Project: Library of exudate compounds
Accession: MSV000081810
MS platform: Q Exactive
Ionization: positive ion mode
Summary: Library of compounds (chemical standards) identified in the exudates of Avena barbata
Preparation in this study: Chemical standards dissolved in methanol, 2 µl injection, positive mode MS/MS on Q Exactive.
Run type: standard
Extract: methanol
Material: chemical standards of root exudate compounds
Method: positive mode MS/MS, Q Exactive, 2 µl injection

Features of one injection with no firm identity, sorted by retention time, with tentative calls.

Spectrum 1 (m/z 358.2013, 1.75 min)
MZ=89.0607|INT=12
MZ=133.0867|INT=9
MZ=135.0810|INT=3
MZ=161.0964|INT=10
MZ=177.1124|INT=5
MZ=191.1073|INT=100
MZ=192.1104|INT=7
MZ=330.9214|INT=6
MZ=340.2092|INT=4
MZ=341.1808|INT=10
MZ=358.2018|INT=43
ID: By mass alone: 133.0867 C6H13O3+, 89.0607 C4H9O2+.

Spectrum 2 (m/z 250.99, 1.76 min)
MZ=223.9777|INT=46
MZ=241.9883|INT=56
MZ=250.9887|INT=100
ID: Reads as inorganic or metal-containing ion.

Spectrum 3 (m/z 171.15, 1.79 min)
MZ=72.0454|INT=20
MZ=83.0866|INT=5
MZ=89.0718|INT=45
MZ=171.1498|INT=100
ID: By mass alone: 89.0718 C3H9N2O+, 83.0866 C6H11+, 72.0454 C3H6NO+.

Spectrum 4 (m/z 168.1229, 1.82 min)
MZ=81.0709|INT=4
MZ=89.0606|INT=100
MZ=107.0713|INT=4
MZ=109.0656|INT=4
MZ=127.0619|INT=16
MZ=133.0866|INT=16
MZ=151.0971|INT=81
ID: No annotation.

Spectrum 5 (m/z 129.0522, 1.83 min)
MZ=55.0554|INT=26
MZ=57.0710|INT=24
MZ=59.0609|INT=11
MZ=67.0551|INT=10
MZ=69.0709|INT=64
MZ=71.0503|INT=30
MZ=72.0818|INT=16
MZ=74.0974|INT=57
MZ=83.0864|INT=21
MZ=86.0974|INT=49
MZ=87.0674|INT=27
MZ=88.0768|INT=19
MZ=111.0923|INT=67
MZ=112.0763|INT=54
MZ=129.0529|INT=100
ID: By mass alone: 59.0609 C2H7N2+.

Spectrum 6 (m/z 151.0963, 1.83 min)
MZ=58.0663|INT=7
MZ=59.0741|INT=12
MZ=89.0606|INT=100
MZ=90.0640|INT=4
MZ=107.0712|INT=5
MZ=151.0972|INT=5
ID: By mass alone: 89.0606 C4H9O2+. Possible markers: 89.0606 (polyethylene glycol unit).

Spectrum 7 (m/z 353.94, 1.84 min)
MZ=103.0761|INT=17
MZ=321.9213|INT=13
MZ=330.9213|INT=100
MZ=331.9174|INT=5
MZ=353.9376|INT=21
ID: Reads as inorganic or metal-containing ion.

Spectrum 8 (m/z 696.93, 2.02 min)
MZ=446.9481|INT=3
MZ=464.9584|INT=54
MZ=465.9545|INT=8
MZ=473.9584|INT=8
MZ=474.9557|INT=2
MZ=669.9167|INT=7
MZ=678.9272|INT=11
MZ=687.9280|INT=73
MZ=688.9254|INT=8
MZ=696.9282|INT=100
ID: Reads as inorganic or metal-containing ion.

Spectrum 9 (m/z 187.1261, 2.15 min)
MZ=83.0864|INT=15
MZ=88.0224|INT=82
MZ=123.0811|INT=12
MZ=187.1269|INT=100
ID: By mass alone: 83.0864 C6H11+.

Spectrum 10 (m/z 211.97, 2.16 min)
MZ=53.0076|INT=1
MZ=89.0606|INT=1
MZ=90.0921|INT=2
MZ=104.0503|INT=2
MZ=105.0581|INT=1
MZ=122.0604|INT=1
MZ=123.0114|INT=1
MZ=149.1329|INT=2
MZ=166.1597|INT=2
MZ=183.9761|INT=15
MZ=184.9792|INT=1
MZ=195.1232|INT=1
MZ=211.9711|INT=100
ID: Not annotated.

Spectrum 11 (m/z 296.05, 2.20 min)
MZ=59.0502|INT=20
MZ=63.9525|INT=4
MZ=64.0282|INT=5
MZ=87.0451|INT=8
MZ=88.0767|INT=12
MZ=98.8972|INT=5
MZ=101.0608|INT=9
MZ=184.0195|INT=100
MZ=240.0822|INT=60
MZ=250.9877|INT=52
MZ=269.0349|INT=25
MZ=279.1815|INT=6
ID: By mass alone: 88.0767 C4H10NO+, 87.0451 C4H7O2+.

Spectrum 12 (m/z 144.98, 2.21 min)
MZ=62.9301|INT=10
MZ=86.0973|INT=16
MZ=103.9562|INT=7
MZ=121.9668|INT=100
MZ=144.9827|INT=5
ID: Reads as inorganic or metal-containing ion. A better scan would help confirm this.

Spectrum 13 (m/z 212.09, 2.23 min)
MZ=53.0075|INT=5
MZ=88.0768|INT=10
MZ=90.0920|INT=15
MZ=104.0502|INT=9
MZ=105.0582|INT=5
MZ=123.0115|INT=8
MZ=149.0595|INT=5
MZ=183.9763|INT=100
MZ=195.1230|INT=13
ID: By mass alone: 90.0920 C4H12NO+.

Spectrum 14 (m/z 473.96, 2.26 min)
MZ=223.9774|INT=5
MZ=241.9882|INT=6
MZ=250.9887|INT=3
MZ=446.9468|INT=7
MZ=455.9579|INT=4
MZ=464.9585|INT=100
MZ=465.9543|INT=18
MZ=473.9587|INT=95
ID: Reads as inorganic or metal-containing ion.

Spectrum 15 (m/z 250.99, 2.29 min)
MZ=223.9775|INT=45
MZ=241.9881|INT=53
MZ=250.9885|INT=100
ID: Reads as inorganic or metal-containing ion.

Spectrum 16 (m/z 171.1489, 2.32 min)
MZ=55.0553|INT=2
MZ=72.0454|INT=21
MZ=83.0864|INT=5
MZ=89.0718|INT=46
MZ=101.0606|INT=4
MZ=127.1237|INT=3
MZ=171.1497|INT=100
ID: By mass alone: 127.1237 C7H15N2+, 89.0718 C3H9N2O+, 83.0864 C6H11+.

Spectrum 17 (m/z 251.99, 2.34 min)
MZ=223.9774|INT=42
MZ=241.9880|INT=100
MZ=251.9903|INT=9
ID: Reads as inorganic or metal-containing ion.

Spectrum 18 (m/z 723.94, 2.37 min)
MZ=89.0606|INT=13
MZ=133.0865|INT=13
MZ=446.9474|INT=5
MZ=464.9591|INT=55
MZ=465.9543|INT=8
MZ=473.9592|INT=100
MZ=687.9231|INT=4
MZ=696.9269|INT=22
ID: By mass alone: 133.0865 C6H13O3+, 89.0606 C4H9O2+.

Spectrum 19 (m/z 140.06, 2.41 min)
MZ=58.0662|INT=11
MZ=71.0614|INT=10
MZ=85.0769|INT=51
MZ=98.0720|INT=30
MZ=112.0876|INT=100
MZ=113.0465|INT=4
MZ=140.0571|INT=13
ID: By mass alone: 71.0614 C3H7N2+.

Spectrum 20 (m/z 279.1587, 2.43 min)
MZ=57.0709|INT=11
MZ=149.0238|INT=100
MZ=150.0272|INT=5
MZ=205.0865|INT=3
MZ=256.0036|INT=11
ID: Not annotated.

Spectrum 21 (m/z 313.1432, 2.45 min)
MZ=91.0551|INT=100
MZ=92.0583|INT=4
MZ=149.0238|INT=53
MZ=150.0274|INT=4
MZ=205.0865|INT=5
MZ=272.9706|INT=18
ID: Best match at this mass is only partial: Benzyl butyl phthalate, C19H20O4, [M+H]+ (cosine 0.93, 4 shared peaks). By mass alone: 91.0551 C7H7+. Possible markers: 91.0551 (benzyl or tropylium).

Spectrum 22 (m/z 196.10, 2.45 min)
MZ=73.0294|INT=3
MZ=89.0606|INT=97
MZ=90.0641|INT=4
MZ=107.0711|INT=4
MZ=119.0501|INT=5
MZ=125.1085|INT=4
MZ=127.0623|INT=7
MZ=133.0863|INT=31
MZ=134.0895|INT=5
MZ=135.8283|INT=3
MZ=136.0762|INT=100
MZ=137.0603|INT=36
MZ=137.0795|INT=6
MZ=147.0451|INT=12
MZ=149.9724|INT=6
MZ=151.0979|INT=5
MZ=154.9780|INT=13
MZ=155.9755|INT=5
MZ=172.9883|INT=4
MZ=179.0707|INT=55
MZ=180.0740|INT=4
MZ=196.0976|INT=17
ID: By mass alone: 133.0863 C6H13O3+, 89.0606 C4H9O2+. Possible markers: 133.0863 (polyethylene glycol unit), 89.0606 (polyethylene glycol unit).
